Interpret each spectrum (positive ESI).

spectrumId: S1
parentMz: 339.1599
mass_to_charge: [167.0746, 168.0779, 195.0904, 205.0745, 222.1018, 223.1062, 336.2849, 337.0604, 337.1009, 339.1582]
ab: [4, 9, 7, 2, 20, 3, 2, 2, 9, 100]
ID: Tentatively 2,5-bis(3-indolylmethyl)pyrazine, c1ccc2c(Cc3cnc(Cc4c[nH]c5ccccc45)cn3)c[nH]c2c1 (C22H18N4, [M+H]+). RT = 3.8 min

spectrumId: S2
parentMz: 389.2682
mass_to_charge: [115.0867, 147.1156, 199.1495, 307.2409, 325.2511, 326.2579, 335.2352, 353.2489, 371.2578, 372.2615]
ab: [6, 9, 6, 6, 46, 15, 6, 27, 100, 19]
label: [null, "C11H15+", null, "C23H31+ (CH6O4 lost)", "C23H33O+ (CH2O2 + H2O lost)", "C23H34O+•", "C24H31O+ (3 H2O lost)", null, "C24H35O3+ (H2O lost)", null]
ID: Tentatively 3,12-Diketocholanic acid, CC(CCC(=O)O)C1CCC2C3CCC4CC(=O)CCC4(C)C3CC(=O)C12C or a related isomer (C24H36O4, [M+H]+). RT = 3.9 min.
Ranked candidates for C24H36O4 [M+H]+: 32% 3,12-Diketocholanic acid, CC(CCC(=O)O)C1CCC2C3CCC4CC(=O)CCC4(C)C3CC(=O)C12C; 5% 7,12-Dioxo-5beta-cholan-24-oic acid, CC(CCC(=O)O)C1CCC2C3C(=O)CC4CCCCC4(C)C3CC(=O)C12C; 63% not listed

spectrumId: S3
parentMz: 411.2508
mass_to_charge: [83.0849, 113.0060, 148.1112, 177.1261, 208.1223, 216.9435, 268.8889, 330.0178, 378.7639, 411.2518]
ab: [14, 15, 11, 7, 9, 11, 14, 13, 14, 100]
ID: Tentative composition C24H36NaO4+. This scan alone may not settle the call. RT = 4.0 min

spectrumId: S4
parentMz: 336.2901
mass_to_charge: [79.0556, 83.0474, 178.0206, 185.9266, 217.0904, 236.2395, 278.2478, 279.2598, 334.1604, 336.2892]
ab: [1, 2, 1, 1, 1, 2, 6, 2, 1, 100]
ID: Tentative composition C21H38NO2+. RT = 4.0 min

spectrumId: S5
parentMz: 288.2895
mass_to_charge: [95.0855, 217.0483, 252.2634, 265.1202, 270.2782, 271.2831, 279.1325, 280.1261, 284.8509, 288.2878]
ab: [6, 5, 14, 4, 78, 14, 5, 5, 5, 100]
label: ["C7H11+", null, null, null, "C17H36NO+ (H2O lost)", null, null, null, null, "C17H38NO2+ (precursor)"]
ID: Ion C17H38NO2+, likely [M+H]+ of C17H37NO2; structure open. RT = 4.2 min

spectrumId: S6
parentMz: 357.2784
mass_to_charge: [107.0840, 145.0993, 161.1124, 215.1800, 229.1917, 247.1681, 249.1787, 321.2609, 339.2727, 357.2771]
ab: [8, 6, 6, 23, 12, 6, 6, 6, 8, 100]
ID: The ion is C24H37O2+. RT = 4.2 min

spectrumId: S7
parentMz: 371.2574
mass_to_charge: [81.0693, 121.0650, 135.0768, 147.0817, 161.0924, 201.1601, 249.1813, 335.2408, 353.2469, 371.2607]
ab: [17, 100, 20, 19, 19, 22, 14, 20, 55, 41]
label: ["C6H9+", "C8H9O+", null, null, null, null, null, null, "C24H33O2+ (H2O lost)", "C24H35O3+ (precursor)"]
ID: The ion is C24H35O3+. This scan alone may not settle the call. RT = 4.5 min

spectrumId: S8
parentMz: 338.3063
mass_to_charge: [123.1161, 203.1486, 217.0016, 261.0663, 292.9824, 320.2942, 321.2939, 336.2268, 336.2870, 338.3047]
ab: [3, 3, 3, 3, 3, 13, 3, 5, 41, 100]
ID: Tentative composition C21H40NO2+. RT = 4.7 min

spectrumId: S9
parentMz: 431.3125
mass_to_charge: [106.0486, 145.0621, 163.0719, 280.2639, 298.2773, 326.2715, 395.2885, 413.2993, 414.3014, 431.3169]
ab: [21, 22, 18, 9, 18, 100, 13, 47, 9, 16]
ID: Tentative composition C27H43O4+. This scan alone may not settle the call. Some main peaks are unassigned, so the spectrum may be mixed. RT = 4.8 min

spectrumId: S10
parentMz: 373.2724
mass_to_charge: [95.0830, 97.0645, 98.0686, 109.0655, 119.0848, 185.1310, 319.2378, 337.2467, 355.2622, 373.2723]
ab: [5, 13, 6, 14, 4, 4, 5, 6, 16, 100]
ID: The ion is C24H37O3+. RT = 4.9 min

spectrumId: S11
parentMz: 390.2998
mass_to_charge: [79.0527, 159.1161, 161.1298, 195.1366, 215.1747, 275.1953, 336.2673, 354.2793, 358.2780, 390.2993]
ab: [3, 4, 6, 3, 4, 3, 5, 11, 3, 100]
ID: Tentative composition C24H40NO3+. RT = 4.9 min

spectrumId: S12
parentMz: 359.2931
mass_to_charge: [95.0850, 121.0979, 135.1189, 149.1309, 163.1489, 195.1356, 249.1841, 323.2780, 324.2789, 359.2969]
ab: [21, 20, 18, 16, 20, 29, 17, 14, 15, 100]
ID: Low-mass fragments fit 95.0850 C7H11+. RT = 5.1 min

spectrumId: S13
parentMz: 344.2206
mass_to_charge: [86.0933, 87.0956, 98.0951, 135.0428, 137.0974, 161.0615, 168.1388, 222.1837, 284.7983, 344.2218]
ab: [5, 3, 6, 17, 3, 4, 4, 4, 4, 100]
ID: Tentative composition C21H30NO3+. RT = 5.1 min

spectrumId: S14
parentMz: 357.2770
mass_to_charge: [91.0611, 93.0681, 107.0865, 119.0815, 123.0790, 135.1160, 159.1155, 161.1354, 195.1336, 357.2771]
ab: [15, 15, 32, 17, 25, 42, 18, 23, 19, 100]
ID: Tentative composition C24H37O2+. RT = 5.3 min

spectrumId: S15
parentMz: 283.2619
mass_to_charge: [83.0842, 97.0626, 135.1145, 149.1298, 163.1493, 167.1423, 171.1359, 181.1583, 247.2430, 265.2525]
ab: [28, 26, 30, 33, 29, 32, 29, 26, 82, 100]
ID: The ion is C18H35O2+. This scan alone may not settle the call. RT = 5.4 min

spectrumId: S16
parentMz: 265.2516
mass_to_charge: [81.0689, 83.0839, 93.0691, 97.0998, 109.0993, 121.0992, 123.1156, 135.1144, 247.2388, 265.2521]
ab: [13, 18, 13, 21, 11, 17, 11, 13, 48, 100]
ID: The ion is C18H33O+. This scan alone may not settle the call. RT = 5.4 min

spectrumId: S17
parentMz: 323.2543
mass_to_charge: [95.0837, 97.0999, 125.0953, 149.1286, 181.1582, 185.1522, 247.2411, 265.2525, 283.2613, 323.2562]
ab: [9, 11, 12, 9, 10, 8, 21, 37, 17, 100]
label: [null, "C7H13+", "C8H13O+", null, "C12H21O+", "C11H21O2+", "C18H31+ (H5NaO3 lost)", "C18H33O+ (H3NaO2 lost)", "C18H35O2+ (HNaO lost)", "C18H36NaO3+ (precursor)"]
ID: Tentative composition C18H36NaO3+. RT = 5.4 min

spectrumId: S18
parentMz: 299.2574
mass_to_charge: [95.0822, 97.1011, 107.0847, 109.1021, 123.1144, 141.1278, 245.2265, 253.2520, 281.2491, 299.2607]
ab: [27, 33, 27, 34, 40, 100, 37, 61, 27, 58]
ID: Precursor loses CH2O2 to 253.2520, 3 H2O to 245.2265. Low-mass fragments fit 141.1278 C9H17O+, 97.1011 C7H13+. RT = 5.6 min

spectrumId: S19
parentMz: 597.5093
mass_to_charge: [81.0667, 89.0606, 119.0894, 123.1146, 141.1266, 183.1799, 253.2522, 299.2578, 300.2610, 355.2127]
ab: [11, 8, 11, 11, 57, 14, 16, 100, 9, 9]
label: [null, null, null, null, "C9H17O+", null, "C17H33O+", "C18H35O3+", null, null]
ID: Tentative composition C36H69O6+. RT = 5.7 min

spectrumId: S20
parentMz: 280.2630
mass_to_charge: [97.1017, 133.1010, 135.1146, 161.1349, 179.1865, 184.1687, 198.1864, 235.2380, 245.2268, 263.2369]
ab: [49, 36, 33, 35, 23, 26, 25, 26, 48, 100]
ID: Precursor loses NH3 to 263.2369. Ranked ion formulas (unconfirmed): C18H34NO+ (score 0.76, explains 38%). Top candidate: [M+H]+ of C18H33NO. Assuming C18H34NO+: assigned ions: 263.2369 C18H31O+, 245.2268 C18H29+, 184.1687 C11H22NO+, 133.1010 C10H13+, 97.1017 C7H13+. RT = 5.8 min

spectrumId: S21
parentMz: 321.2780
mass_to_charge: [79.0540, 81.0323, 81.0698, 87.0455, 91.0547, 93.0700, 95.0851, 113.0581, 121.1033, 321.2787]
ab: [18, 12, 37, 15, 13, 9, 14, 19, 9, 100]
label: ["C6H7+", "C5H5O+", "C6H9+", null, "C7H7+", "C7H9+", "C7H11+", null, null, "C21H37O2+ (precursor)"]
ID: Ion C21H37O2+, likely [M+H]+ of C21H36O2; structure open. RT = 5.8 min.
Ranked candidates for C21H36O2 [M+H]+: 7% 1-hydroxyhenicosa-2,5,12-trien-4-one, CCCCCCCCC=CCCCCCC=CC(=O)C=CCO; 4% henicosa-12,15-diene-2,4-dione, CCCCCC=CCC=CCCCCCCCC(=O)CC(C)=O; 89% not listed

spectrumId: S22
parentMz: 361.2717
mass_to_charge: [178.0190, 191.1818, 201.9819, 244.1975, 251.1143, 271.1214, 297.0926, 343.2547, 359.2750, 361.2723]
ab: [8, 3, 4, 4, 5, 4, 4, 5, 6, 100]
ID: Tentative composition C23H37O3+. This scan alone may not settle the call. RT = 5.9 min

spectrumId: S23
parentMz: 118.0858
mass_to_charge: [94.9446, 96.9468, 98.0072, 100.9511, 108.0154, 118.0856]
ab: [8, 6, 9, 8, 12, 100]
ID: Tentative composition C5H12NO2+. RT = 5.9 min

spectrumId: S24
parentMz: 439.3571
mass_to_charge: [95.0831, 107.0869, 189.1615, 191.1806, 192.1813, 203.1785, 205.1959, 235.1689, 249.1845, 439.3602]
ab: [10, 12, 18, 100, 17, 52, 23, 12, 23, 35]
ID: The ion is C30H47O2+. This scan alone may not settle the call. RT = 6.2 min

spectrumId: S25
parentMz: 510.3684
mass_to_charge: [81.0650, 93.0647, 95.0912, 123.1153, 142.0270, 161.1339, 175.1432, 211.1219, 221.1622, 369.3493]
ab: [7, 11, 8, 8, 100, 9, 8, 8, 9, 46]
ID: Tentative composition C29H53NO4P+. This scan alone may not settle the call. RT = 6.2 min

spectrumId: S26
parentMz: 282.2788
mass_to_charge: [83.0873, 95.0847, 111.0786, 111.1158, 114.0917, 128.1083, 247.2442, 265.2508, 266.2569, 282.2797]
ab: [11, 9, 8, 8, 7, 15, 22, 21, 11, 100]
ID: The ion is C18H36NO+. RT = 6.3 min

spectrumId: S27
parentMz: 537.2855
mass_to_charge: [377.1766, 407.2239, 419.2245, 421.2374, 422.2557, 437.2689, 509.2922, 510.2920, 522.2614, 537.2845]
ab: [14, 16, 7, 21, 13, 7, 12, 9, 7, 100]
label: [null, "C27H27N4+", "C30H29NO+•", "C28H29N4+", "C29H32N3+", "C29H33N4+", "C32H37N4O2+ (CO lost)", null, "C32H34N4O3+•", "C33H37N4O3+ (precursor)"]
ID: Tentative composition C33H37N4O3+. This scan alone may not settle the call. RT = 6.4 min

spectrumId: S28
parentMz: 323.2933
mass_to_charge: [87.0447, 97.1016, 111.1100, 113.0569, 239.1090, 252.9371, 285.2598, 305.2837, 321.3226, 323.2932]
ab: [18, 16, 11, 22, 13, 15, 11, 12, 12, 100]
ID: The ion is C21H39O2+. This scan alone may not settle the call. RT = 6.4 min

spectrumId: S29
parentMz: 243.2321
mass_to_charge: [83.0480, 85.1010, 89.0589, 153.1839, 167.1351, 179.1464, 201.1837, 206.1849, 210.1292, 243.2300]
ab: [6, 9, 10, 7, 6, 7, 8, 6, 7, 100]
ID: Ion C15H31O2+, likely [M+H]+ of C15H30O2; structure open. RT = 6.4 min

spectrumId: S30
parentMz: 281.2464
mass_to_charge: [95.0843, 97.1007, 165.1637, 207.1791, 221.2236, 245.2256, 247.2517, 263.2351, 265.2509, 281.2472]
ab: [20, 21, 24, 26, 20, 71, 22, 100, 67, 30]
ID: A weak lead: FA 18:2, C18H32O2, [M+H]+. RT = 6.5 min

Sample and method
Organism or sample type: Homo sapiens
MS platform: maXis
Study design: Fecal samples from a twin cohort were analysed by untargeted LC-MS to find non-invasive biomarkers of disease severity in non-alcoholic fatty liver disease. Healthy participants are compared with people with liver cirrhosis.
Material: feces
Clinical group: healthy
Extract: methanol-water (1:1)
Method: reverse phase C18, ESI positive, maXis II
Dataset: twin study
